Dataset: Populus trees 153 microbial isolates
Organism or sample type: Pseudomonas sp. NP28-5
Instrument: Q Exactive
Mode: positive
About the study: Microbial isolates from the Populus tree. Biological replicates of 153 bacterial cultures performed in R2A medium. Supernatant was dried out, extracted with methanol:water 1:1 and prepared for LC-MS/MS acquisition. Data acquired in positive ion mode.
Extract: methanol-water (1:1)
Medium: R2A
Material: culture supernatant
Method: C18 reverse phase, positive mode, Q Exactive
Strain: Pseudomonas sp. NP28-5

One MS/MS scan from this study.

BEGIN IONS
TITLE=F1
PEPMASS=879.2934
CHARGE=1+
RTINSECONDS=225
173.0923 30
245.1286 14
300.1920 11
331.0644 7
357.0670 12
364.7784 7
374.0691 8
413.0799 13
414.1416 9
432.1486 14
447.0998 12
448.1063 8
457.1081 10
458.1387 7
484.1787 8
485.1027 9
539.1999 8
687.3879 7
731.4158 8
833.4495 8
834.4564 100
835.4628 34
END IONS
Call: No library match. Formula: undetermined. Low-mass fragments fit 173.0923 C7H13N2O3+.
